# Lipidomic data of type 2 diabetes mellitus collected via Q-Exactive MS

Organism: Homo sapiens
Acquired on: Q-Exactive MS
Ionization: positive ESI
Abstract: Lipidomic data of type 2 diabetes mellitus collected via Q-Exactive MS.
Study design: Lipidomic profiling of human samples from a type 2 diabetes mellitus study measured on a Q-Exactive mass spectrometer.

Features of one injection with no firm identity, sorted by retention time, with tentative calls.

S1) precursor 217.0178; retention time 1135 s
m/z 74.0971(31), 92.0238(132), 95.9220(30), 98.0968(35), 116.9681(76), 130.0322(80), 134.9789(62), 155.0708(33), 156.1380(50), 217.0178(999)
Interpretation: Likely inorganic or metal-containing ion. This scan alone may not settle the call. Estimated probability 0.78.

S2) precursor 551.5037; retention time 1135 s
m/z 55.0550(32) C4H7+, 57.0707(333) C4H9+, 67.0549(121) C5H7+, 69.0706(102) C5H9+, 71.0862(336) C5H11+, 79.0548(9), 81.0705(204) C6H9+, 83.0861(156) C6H11+, 85.1017(209) C6H13+, 92.0213(22), 95.0859(301) C7H11+, 97.1015(87) C7H13+, 99.1174(7), 109.1012(148) C8H13+, 111.1169(22) C8H15+, 123.1168(68) C9H15+, 137.1325(24) C10H17+, 239.2364(66), 551.5031(999) C35H67O4+ (precursor)
Interpretation: Ion formula probably C35H67O4+.

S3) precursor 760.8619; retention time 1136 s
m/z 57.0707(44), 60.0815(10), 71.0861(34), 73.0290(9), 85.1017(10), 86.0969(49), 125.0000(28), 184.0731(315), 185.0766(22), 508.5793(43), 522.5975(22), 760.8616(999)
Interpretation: Low-mass fragments fit 86.0969 C5H12N+, 71.0861 C5H11+.

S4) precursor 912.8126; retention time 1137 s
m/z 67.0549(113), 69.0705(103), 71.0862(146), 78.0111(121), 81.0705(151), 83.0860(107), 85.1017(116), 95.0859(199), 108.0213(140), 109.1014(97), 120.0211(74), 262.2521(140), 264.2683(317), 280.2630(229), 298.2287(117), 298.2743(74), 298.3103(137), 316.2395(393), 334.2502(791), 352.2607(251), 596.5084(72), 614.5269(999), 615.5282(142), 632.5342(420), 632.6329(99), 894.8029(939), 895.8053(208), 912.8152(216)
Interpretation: Low-mass fragments fit 109.1014 C8H13+, 95.0859 C7H11+, 85.1017 C6H13+, 83.0860 C6H11+, 81.0705 C6H9+, 71.0862 C5H11+, 69.0705 C5H9+, 67.0549 C5H7+.

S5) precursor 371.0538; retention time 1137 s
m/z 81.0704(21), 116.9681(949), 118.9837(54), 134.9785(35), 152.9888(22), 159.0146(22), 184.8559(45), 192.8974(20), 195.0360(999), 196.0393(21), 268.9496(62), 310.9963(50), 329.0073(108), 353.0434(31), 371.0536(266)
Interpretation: Likely metal adduct ion. Estimated probability 0.78.

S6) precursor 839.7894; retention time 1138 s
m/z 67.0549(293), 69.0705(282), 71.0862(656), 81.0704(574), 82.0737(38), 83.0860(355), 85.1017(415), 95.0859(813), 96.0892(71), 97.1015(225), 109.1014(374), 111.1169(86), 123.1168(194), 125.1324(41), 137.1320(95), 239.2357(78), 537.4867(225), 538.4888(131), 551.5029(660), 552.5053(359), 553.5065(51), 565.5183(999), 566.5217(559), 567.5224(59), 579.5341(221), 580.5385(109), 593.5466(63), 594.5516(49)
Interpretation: Ion formula C52H104NO6+; adduct and structure open. Likely class: Glycerolipids. The selected precursor is its M+1 isotope peak. Estimated probability 0.97.

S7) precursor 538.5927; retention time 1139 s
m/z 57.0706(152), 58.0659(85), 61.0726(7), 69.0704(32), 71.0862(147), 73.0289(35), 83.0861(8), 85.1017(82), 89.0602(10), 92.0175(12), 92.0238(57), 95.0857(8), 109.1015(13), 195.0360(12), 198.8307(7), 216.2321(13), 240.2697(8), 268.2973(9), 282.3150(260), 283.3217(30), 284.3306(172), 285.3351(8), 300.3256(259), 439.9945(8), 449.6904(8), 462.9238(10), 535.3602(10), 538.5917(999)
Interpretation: C36H76NO+; most likely C36H76NO as [M]+. No structure assigned.

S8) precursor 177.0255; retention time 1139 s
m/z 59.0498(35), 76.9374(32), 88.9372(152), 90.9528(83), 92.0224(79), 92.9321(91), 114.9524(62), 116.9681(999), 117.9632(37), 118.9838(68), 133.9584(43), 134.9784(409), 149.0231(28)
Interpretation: Likely inorganic or metal-containing ion. Estimated probability 0.80.

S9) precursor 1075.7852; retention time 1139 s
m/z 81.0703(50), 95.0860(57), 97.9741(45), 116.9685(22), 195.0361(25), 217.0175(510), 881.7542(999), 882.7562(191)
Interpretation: Low-mass fragments fit 95.0860 C7H11+, 81.0703 C6H9+.

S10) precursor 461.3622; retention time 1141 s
m/z 57.0707(740) C4H9+, 71.0862(794) C5H11+, 85.1017(999) C6H13+, 99.1172(88) C7H15+, 141.1641(29), 149.0232(813) C8H5O3+, 150.0268(21), 167.0334(29), 195.0360(21), 307.1911(20)
Interpretation: [M+H]+ of C29H48O4; a weak lead is CC(C)CCCCCCCCOC(=O)c1ccccc1C(=O)OCCCCCCCC(C)C or something close to it. Likely class: Benzene and substituted derivatives. Estimated probability 0.51.
Possible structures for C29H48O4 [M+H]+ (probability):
  0.16 CC(C)CCCCCCCCOC(=O)c1ccccc1C(=O)OCCCCCCCC(C)C
  0.08 1-O-decyl 2-O-undecyl benzene-1,2-dicarboxylate, CCCCCCCCCCCOC(=O)c1ccccc1C(=O)OCCCCCCCCCC
  0.05 CC(C)CCCCCCCCCCOC(=O)c1ccccc1C(=O)OCCCCCC(C)C
  0.04 1-O-decyl 2-O-(9-methyldecyl) benzene-1,2-dicarboxylate, CCCCCCCCCCOC(=O)c1ccccc1C(=O)OCCCCCCCCC(C)C
  0.03 2-O-(8-methylnonyl) 1-O-undecyl benzene-1,2-dicarboxylate, CCCCCCCCCCCOC(=O)c1ccccc1C(=O)OCCCCCCCC(C)C
  0.64 not listed

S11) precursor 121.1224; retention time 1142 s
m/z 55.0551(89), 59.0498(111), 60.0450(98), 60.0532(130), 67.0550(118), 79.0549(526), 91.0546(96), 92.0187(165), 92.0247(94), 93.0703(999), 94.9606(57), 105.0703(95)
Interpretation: Unassigned.

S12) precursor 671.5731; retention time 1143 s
m/z 55.0549(6) C4H7+, 69.0706(10) C5H9+, 81.0704(23) C6H9+, 83.0862(9) C6H11+, 92.0199(8), 93.0703(11) C7H9+, 95.0859(34) C7H11+, 97.1017(6) C7H13+, 105.0703(7) C8H9+, 107.0857(14) C8H11+, 109.1014(25) C8H13+, 111.1174(6) C8H15+, 119.0856(10) C9H11+, 121.1014(11) C9H13+, 123.1170(10) C9H15+, 133.1014(11) C10H13+, 135.1165(19) C10H15+, 147.1167(29) C11H15+, 149.1326(16) C11H17+, 161.1319(28), 175.1483(14) C13H19+, 215.1794(7) C16H23+, 303.2289(134), 369.3503(21), 370.3538(8), 371.3568(6), 372.3634(7), 671.5725(999) C45H76NaO2+ (precursor)
Interpretation: Ion formula C45H76NaO2+; adduct and structure open. Likely class: Steroids and steroid derivatives. Estimated probability 0.99.

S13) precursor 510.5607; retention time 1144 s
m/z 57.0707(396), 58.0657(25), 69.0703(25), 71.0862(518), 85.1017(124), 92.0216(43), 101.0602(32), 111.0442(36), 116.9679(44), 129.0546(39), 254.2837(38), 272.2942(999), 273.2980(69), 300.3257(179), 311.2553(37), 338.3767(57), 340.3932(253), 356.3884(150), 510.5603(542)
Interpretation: Ion formula C34H72NO+; adduct and structure open.

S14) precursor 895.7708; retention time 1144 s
m/z 67.0549(71) C5H7+, 69.0704(69) C5H9+, 71.0863(56) C5H11+, 81.0705(105) C6H9+, 83.0861(76) C6H11+, 85.1018(36) C6H13+, 92.0194(39), 92.0251(15) C6H4O+•, 93.0703(41) C7H9+, 95.0860(117) C7H11+, 97.1017(58) C7H13+, 107.0856(17) C8H11+, 109.1012(75) C8H13+, 111.1168(13) C8H15+, 121.1015(37) C9H13+, 123.1171(13) C9H15+, 135.1172(36) C10H15+, 264.2690(100), 334.2528(14), 591.5297(69), 596.5134(101) C38H69NaO3+•, 597.5204(73), 598.5197(13), 599.5029(19), 603.5326(13) C37H72NaO4+, 613.5178(55) C38H70NaO4+, 625.5214(14), 895.7714(999) C56H104NaO6+ (precursor)
Interpretation: Ion formula probably C56H104NaO6+. Likely class: Glycerolipids. Estimated probability 0.78.

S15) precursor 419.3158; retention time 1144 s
m/z 57.0707(269) C4H9+, 71.0862(950) C5H11+, 85.1017(461) C6H13+, 127.1479(22), 149.0231(999) C8H5O3+, 150.0273(21), 167.0338(28)
Interpretation: C26H43O4+; most likely C26H42O4 as [M+H]+. No structure assigned. Likely class: Benzene and substituted derivatives. Estimated probability 0.99.
Possible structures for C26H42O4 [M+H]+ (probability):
  0.30 Diisononyl phthalate, CC(C)CCCCCCOC(=O)c1ccccc1C(=O)OCCCCCCC(C)C
  0.05 Bis(3,5,5-trimethylhexyl) phthalate, CC(CCOC(=O)c1ccccc1C(=O)OCCC(C)CC(C)(C)C)CC(C)(C)C
  0.03 bis(2,4-dimethylheptyl) benzene-1,2-dicarboxylate, CCCC(C)CC(C)COC(=O)c1ccccc1C(=O)OCC(C)CC(C)CCC
  0.62 not listed

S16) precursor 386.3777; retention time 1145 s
m/z 67.0549(68) C5H7+, 69.0706(71) C5H9+, 71.0863(68) C5H11+, 81.0704(170) C6H9+, 83.0861(110) C6H11+, 93.0701(62) C7H9+, 95.0859(232) C7H11+, 97.1015(87) C7H13+, 105.0702(73) C8H9+, 107.0858(74) C8H11+, 109.1015(211) C8H13+, 111.1170(42) C8H15+, 119.0855(85) C9H11+, 121.1014(93) C9H13+, 123.1168(83) C9H15+, 133.1010(101) C10H13+, 135.1167(195) C10H15+, 147.1166(282) C11H15+, 149.1325(86) C11H17+, 161.1322(223) C12H17+, 175.1477(118) C13H19+, 189.1633(61) C14H21+, 203.1799(46) C15H23+, 215.1787(67), 243.2097(63), 259.2411(40), 369.3512(999), 370.3535(109)
Interpretation: Ion formula C27H48N+; adduct and structure open. Likely class: Steroids and steroid derivatives. Estimated probability 1.00.

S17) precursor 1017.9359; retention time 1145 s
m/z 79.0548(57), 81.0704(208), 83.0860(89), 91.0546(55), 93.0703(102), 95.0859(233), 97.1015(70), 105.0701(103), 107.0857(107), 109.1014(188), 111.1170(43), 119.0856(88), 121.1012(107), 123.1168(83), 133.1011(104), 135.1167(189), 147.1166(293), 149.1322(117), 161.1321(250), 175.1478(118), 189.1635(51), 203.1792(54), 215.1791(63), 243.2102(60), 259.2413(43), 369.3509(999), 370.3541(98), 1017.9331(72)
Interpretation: Low-mass fragments fit 135.1167 C10H15+, 133.1011 C10H13+, 123.1168 C9H15+, 121.1012 C9H13+, 119.0856 C9H11+, 109.1014 C8H13+, 107.0857 C8H11+, 105.0701 C8H9+, 97.1015 C7H13+, 95.0859 C7H11+, 93.0703 C7H9+, 91.0546 C7H7+, 83.0860 C6H11+, 81.0704 C6H9+, 79.0548 C6H7+.

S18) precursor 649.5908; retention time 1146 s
m/z 67.0549(152) C5H7+, 69.0705(126) C5H9+, 71.0862(64) C5H11+, 79.0548(102) C6H7+, 81.0704(999) C6H9+, 83.0861(101) C6H11+, 93.0703(250) C7H9+, 95.0859(350) C7H11+, 97.1014(74) C7H13+, 105.0701(90) C8H9+, 107.0858(197) C8H11+, 109.1014(220) C8H13+, 119.0856(132) C9H11+, 121.1012(175) C9H13+, 123.1169(109) C9H15+, 133.1010(99) C10H13+, 135.1167(162) C10H15+, 147.1165(130) C11H15+, 149.1321(100) C11H17+, 159.1168(62) C12H15+, 161.1321(94) C12H17+, 163.1478(80) C12H19+, 175.1480(63) C13H19+, 347.2924(69), 361.3093(332), 369.3514(210) C27H45+, 373.3093(208), 649.5909(564) C45H77O2+ (precursor)
Interpretation: Tentatively the lipid CE 18:2 (C45H76O2, [M+H]+). Estimated probability 0.54.

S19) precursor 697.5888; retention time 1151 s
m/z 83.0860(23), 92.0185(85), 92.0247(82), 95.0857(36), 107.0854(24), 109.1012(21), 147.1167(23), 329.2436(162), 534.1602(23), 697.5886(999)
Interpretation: Ion formula C47H78NaO2+; adduct and structure open. This scan alone may not settle the call.
